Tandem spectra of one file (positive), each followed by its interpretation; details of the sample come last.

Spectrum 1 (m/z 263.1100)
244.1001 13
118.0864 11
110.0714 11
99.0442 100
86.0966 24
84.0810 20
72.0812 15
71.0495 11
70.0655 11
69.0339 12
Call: By mass alone: 118.0864 C5H12NO2+, 86.0966 C5H12N+, 84.0810 C5H10N+, 72.0812 C4H10N+, 71.0495 C4H7O+, 70.0655 C4H8N+, 69.0339 C4H5O+. Commonly read as 86.0966 (leucine or isoleucine immonium), 84.0810 (lysine or pipecolate immonium), though other structures fit. No formula scored well. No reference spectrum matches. tR 0.5 min.

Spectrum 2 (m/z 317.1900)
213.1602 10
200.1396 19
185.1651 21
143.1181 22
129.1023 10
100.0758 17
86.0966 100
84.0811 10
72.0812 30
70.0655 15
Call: By mass alone: 86.0966 C5H12N+, 84.0811 C5H10N+, 72.0812 C4H10N+, 70.0655 C4H8N+. Commonly read as 86.0966 (leucine or isoleucine immonium), though other structures fit. Tentative formulas, best first: C15H29N2O3S+ (score 0.22, explains 86%). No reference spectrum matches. tR 0.6 min.

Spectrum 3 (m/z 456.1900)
244.1659 12
166.0866 100 C9H12NO2+
136.0756 17 C8H10NO+
129.1027 12
120.0810 87 C8H10N+
110.0714 27
102.0550 15 C4H8NO2+
86.0966 15 C5H12N+
84.0811 17 C5H10N+
70.0655 27 C4H8N+
Call: Tentative composition C21H30NO10+. tR 0.6 min.

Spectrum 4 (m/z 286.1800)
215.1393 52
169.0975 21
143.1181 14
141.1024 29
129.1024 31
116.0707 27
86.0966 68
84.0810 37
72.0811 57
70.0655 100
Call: Tentative formulas, best first: C18H24NO2+ (score 0.51, explains 53%). The first would be C18H23NO2 as [M+H]+. Under C18H24NO2+: assigned ions: 116.0707 C5H10NO2+, 86.0966 C5H12N+, 84.0810 C5H10N+, 72.0811 C4H10N+, 70.0655 C4H8N+. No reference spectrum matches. tR 0.6 min.

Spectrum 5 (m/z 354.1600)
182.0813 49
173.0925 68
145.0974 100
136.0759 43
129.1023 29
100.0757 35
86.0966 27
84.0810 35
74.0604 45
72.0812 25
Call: By mass alone: 145.0974 C6H13N2O2+, 136.0759 C8H10NO+, 86.0966 C5H12N+, 84.0810 C5H10N+, 74.0604 C3H8NO+, 72.0812 C4H10N+. Commonly read as 136.0759 (tyrosine immonium), 86.0966 (leucine or isoleucine immonium), 84.0810 (lysine or pipecolate immonium), though other structures fit. No formula scored well. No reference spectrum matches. tR 0.6 min.

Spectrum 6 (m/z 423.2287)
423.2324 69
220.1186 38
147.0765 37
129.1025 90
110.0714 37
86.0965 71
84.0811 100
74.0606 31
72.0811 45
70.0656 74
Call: By mass alone: 147.0765 C5H11N2O3+, 129.1025 C6H13N2O+, 86.0965 C5H12N+, 84.0811 C5H10N+, 74.0606 C3H8NO+, 72.0811 C4H10N+, 70.0656 C4H8N+. Commonly read as 86.0965 (leucine or isoleucine immonium), 84.0811 (lysine or pipecolate immonium), 70.0656 (proline immonium), though other structures fit. Tentative formulas, best first: C25H31N2O4+ (score 0.32, explains 89%). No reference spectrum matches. tR 0.6 min.

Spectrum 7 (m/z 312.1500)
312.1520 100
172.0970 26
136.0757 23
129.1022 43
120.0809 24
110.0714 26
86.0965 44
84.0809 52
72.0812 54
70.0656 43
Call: By mass alone: 120.0809 C8H10N+, 86.0965 C5H12N+, 84.0809 C5H10N+, 72.0812 C4H10N+, 70.0656 C4H8N+. Commonly read as 120.0809 (phenylalanine immonium), 86.0965 (leucine or isoleucine immonium), 84.0809 (lysine or pipecolate immonium), though other structures fit. No formula scored well. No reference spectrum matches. tR 0.7 min.

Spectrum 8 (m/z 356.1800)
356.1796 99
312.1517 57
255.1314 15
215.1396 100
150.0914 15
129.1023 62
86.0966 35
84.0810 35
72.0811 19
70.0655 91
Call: By mass alone: 86.0966 C5H12N+, 84.0810 C5H10N+, 72.0811 C4H10N+, 70.0655 C4H8N+. Commonly read as 86.0966 (leucine or isoleucine immonium), 84.0810 (lysine or pipecolate immonium), 70.0655 (proline immonium), though other structures fit. No formula scored well. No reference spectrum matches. tR 0.7 min.

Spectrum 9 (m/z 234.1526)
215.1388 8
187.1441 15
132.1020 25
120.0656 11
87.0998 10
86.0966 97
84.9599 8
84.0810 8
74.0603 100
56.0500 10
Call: Tentative composition C10H21N2O4+. What was isolated is the M+1 isotope of that ion. tR 0.8 min.

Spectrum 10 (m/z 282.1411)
282.1420 75 precursor
150.0583 19
120.0807 18 C8H10N+
104.0529 100
86.0965 26 C5H12N+
84.0810 21 C5H10N+
72.0811 22 C4H10N+
70.0655 15 C4H8N+
61.0110 13
56.0500 44 C3H6N+
Call: Tentative composition C11H21N3NaO4+. Another ion of the same compound would help confirm this. tR 0.8 min.

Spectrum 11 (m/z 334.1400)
297.1113 31 C16H15N3O3+•
143.0821 16 C6H11N2O2+
137.0600 16 C8H9O2+
123.0441 100 C7H7O2+
116.0707 24 C5H10NO2+
99.0441 16 C5H7O2+
86.0966 47 C5H12N+
84.0811 23 C5H10N+
72.0811 25 C4H10N+
70.0655 20 C4H8N+
Call: Tentative composition C16H20N3O5+. The call may need more than this one scan. tR 0.9 min.
Ranked candidates for C16H19N3O5 [M+H]+: O=C(O)C(CC1(O)C(=O)Nc2ccccc21)NC(=O)C1CCCN1 (in silico) 0.10; not listed 0.90

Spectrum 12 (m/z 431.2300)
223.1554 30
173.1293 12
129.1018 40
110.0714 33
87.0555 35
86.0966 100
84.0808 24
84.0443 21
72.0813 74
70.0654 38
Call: By mass alone: 87.0555 C3H7N2O+, 86.0966 C5H12N+, 84.0808 C5H10N+, 84.0443 C4H6NO+, 72.0813 C4H10N+, 70.0654 C4H8N+. Commonly read as 86.0966 (leucine or isoleucine immonium), 84.0808 (lysine or pipecolate immonium), 84.0443 (glutamate or glutamine fragment), though other structures fit. Tentative formulas, best first: C22H31N4O5+ (score 0.08, explains 97%). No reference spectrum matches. tR 0.9 min.

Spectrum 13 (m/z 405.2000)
219.1342 32 C9H19N2O4+
201.1237 36 C9H17N2O3+
159.0763 36 C6H11N2O3+
141.0663 34 C6H9N2O2+
132.1018 57 C6H14NO2+
129.1025 32 C6H13N2O+
86.0965 100 C5H12N+
72.0811 56 C4H10N+
70.0655 31 C4H8N+
60.0449 33 C2H6NO+
Call: C16H29N4O8+; most likely C16H28N4O8 as [M+H]+. No structure assigned. tR 1.1 min.

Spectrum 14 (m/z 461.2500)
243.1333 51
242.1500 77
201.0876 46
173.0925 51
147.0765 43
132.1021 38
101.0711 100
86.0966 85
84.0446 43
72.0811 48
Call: By mass alone: 147.0765 C5H11N2O3+, 101.0711 C4H9N2O+, 86.0966 C5H12N+, 84.0446 C4H6NO+, 72.0811 C4H10N+. Commonly read as 86.0966 (leucine or isoleucine immonium), 84.0446 (glutamate or glutamine fragment), though other structures fit. No formula scored well. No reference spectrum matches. tR 1.3 min.

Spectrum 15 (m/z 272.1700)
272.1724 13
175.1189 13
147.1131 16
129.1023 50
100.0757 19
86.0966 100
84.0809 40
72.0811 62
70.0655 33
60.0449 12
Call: By mass alone: 86.0966 C5H12N+, 72.0811 C4H10N+, 70.0655 C4H8N+, 60.0449 C2H6NO+. Commonly read as 86.0966 (leucine or isoleucine immonium), 70.0655 (proline immonium), though other structures fit. No formula scored well. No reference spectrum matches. tR 1.3 min.

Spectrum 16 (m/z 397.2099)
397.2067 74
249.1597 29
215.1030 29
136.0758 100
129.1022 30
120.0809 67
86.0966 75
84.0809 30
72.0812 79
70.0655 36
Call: By mass alone: 120.0809 C8H10N+, 86.0966 C5H12N+, 84.0809 C5H10N+, 72.0812 C4H10N+, 70.0655 C4H8N+. Commonly read as 120.0809 (phenylalanine immonium), 86.0966 (leucine or isoleucine immonium), 84.0809 (lysine or pipecolate immonium), though other structures fit. No formula scored well. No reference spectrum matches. tR 1.4 min.

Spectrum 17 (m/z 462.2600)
243.1343 97 C11H19N2O4+
233.1496 36 C10H21N2O4+
201.0873 46 C8H13N2O4+
173.0923 88 C7H13N2O3+
132.1020 60 C6H14NO2+
102.0550 51 C4H8NO2+
86.0966 100 C5H12N+
84.0446 36 C4H6NO+
74.0604 68 C3H8NO+
70.0655 39 C4H8N+
Call: Tentative composition C24H36N3O6+. tR 1.5 min.

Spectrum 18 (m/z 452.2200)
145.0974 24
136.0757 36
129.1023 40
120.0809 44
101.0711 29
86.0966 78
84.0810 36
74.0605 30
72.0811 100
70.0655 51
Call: By mass alone: 145.0974 C6H13N2O2+, 120.0809 C8H10N+, 101.0711 C4H9N2O+, 86.0966 C5H12N+, 84.0810 C5H10N+, 74.0605 C3H8NO+, 72.0811 C4H10N+, 70.0655 C4H8N+. Commonly read as 120.0809 (phenylalanine immonium), 86.0966 (leucine or isoleucine immonium), 84.0810 (lysine or pipecolate immonium), though other structures fit. No formula scored well. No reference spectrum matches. tR 1.5 min.

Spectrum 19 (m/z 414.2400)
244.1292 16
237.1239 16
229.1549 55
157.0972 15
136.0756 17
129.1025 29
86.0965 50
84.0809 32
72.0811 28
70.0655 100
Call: By mass alone: 129.1025 C6H13N2O+, 86.0965 C5H12N+, 84.0809 C5H10N+, 72.0811 C4H10N+, 70.0655 C4H8N+. Commonly read as 86.0965 (leucine or isoleucine immonium), 84.0809 (lysine or pipecolate immonium), 70.0655 (proline immonium), though other structures fit. Tentative formulas, best first: C23H32N3O4+ (score 0.11, explains 100%). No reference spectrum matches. tR 1.6 min.

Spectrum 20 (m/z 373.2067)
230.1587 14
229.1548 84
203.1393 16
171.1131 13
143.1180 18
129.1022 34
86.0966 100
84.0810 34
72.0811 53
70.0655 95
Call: By mass alone: 86.0966 C5H12N+, 84.0810 C5H10N+, 72.0811 C4H10N+, 70.0655 C4H8N+. Commonly read as 86.0966 (leucine or isoleucine immonium), 84.0810 (lysine or pipecolate immonium), 70.0655 (proline immonium), though other structures fit. No formula scored well. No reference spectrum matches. tR 1.6 min.

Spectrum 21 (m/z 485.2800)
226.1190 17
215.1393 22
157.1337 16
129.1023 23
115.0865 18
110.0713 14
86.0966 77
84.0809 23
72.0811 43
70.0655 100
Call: By mass alone: 115.0865 C5H11N2O+, 86.0966 C5H12N+, 84.0809 C5H10N+, 72.0811 C4H10N+, 70.0655 C4H8N+. Commonly read as 86.0966 (leucine or isoleucine immonium), 84.0809 (lysine or pipecolate immonium), 70.0655 (proline immonium), though other structures fit. No formula scored well. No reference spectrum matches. tR 1.9 min.

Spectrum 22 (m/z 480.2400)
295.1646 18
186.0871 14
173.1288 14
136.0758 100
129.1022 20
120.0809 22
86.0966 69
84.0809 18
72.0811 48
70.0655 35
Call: By mass alone: 120.0809 C8H10N+, 86.0966 C5H12N+, 84.0809 C5H10N+, 72.0811 C4H10N+, 70.0655 C4H8N+. Commonly read as 120.0809 (phenylalanine immonium), 86.0966 (leucine or isoleucine immonium), 84.0809 (lysine or pipecolate immonium), though other structures fit. No formula scored well. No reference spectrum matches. tR 2.1 min.

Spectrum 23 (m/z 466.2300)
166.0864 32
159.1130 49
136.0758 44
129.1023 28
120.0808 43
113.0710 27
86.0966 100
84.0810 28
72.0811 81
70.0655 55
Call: By mass alone: 120.0808 C8H10N+, 113.0710 C5H9N2O+, 86.0966 C5H12N+, 84.0810 C5H10N+, 72.0811 C4H10N+, 70.0655 C4H8N+. Commonly read as 120.0808 (phenylalanine immonium), 86.0966 (leucine or isoleucine immonium), 84.0810 (lysine or pipecolate immonium), though other structures fit. Tentative formulas, best first: C21H32N5O7+ (score 0.15, explains 97%). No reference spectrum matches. tR 2.1 min.

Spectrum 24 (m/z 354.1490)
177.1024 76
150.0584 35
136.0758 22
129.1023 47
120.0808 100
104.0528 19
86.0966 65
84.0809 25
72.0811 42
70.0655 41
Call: By mass alone: 120.0808 C8H10N+, 86.0966 C5H12N+, 84.0809 C5H10N+, 72.0811 C4H10N+, 70.0655 C4H8N+. Commonly read as 120.0808 (phenylalanine immonium), 86.0966 (leucine or isoleucine immonium), 84.0809 (lysine or pipecolate immonium), though other structures fit. Tentative formulas, best first: C16H24N3O4S+ (score 0.18, explains 97%). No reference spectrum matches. tR 2.1 min.

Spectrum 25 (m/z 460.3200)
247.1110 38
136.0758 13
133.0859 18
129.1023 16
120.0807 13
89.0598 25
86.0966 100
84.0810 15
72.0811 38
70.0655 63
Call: By mass alone: 120.0807 C8H10N+, 89.0598 C4H9O2+, 86.0966 C5H12N+, 84.0810 C5H10N+, 72.0811 C4H10N+, 70.0655 C4H8N+. Commonly read as 89.0598 (polyethylene glycol unit), 86.0966 (leucine or isoleucine immonium), 70.0655 (proline immonium), though other structures fit. No formula scored well. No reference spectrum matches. tR 2.2 min.

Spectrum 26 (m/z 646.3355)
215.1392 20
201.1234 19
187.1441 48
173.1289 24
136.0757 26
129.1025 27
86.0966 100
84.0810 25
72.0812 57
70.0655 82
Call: By mass alone: 129.1025 C6H13N2O+, 86.0966 C5H12N+, 84.0810 C5H10N+, 72.0812 C4H10N+, 70.0655 C4H8N+. Commonly read as 86.0966 (leucine or isoleucine immonium), 84.0810 (lysine or pipecolate immonium), 70.0655 (proline immonium), though other structures fit. No formula scored well. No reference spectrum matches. tR 2.2 min.

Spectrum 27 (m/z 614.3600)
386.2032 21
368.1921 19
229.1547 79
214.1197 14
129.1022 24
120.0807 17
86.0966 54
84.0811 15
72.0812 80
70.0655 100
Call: By mass alone: 120.0807 C8H10N+, 86.0966 C5H12N+, 84.0811 C5H10N+, 72.0812 C4H10N+, 70.0655 C4H8N+. Commonly read as 120.0807 (phenylalanine immonium), 86.0966 (leucine or isoleucine immonium), 84.0811 (lysine or pipecolate immonium), though other structures fit. No formula scored well. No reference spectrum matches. tR 2.2 min.

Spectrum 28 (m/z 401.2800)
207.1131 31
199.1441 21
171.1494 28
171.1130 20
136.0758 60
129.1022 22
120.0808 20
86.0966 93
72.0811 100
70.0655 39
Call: Tentative formulas, best first: C24H37N2O3+ (score 0.62, explains 91%). The first would be C24H36N2O3 as [M+H]+. Under C24H37N2O3+: peaks explained: 207.1131 C11H15N2O2+, 199.1441 C10H19N2O2+, 171.1494 C9H19N2O+, 171.1130 C8H15N2O2+, 136.0758 C8H10NO+, 129.1022 C6H13N2O+, 120.0808 C8H10N+, 86.0966 C5H12N+, 72.0811 C4H10N+, 70.0655 C4H8N+. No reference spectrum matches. tR 2.2 min.

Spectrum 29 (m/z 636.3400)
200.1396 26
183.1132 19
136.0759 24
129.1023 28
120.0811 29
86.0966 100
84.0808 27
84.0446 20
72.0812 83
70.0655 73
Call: By mass alone: 120.0811 C8H10N+, 86.0966 C5H12N+, 84.0808 C5H10N+, 84.0446 C4H6NO+, 72.0812 C4H10N+, 70.0655 C4H8N+. Commonly read as 120.0811 (phenylalanine immonium), 86.0966 (leucine or isoleucine immonium), 84.0808 (lysine or pipecolate immonium), though other structures fit. No formula scored well. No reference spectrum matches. tR 2.2 min.

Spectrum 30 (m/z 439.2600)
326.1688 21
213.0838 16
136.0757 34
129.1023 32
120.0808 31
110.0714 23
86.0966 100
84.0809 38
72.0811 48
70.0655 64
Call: By mass alone: 120.0808 C8H10N+, 86.0966 C5H12N+, 84.0809 C5H10N+, 72.0811 C4H10N+, 70.0655 C4H8N+. Commonly read as 120.0808 (phenylalanine immonium), 86.0966 (leucine or isoleucine immonium), 84.0809 (lysine or pipecolate immonium), though other structures fit. No formula scored well. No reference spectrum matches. tR 2.3 min.

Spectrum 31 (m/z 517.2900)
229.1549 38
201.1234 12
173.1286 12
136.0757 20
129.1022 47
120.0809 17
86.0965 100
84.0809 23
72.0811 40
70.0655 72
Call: By mass alone: 120.0809 C8H10N+, 86.0965 C5H12N+, 84.0809 C5H10N+, 72.0811 C4H10N+, 70.0655 C4H8N+. Commonly read as 120.0809 (phenylalanine immonium), 86.0965 (leucine or isoleucine immonium), 84.0809 (lysine or pipecolate immonium), though other structures fit. Tentative formulas, best first: C28H41N2O7+ (score 0.26, explains 93%). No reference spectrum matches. tR 2.3 min.

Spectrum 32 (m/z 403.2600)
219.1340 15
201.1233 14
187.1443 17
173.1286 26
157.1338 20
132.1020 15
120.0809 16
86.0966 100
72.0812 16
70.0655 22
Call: By mass alone: 120.0809 C8H10N+, 86.0966 C5H12N+, 72.0812 C4H10N+, 70.0655 C4H8N+. Commonly read as 120.0809 (phenylalanine immonium), 86.0966 (leucine or isoleucine immonium), 70.0655 (proline immonium), though other structures fit. Tentative formulas, best first: C23H35N2O4+ (score 0.36, explains 93%). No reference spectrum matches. tR 2.3 min.

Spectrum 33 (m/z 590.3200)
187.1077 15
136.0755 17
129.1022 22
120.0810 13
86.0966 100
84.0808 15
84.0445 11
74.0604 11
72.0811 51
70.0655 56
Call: By mass alone: 120.0810 C8H10N+, 86.0966 C5H12N+, 84.0808 C5H10N+, 84.0445 C4H6NO+, 74.0604 C3H8NO+, 72.0811 C4H10N+, 70.0655 C4H8N+. Commonly read as 86.0966 (leucine or isoleucine immonium), 70.0655 (proline immonium), though other structures fit. No formula scored well. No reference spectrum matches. tR 2.3 min.

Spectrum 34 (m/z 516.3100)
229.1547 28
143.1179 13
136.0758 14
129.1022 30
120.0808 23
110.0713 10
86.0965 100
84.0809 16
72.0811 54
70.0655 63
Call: By mass alone: 120.0808 C8H10N+, 86.0965 C5H12N+, 84.0809 C5H10N+, 72.0811 C4H10N+, 70.0655 C4H8N+. Commonly read as 120.0808 (phenylalanine immonium), 86.0965 (leucine or isoleucine immonium), 84.0809 (lysine or pipecolate immonium), though other structures fit. Tentative formulas, best first: C25H46N3O6S+ (score 0.10, explains 100%). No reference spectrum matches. tR 2.4 min.

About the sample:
Species: Rattus norvegicus
MS platform: Q Exactive
Study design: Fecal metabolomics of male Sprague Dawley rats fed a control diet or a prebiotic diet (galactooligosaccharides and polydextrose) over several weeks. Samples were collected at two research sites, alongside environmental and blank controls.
Sample metadata: material: feces
Dataset: ONR RatStudy
Keywords: Sleep Deprivation
Accession: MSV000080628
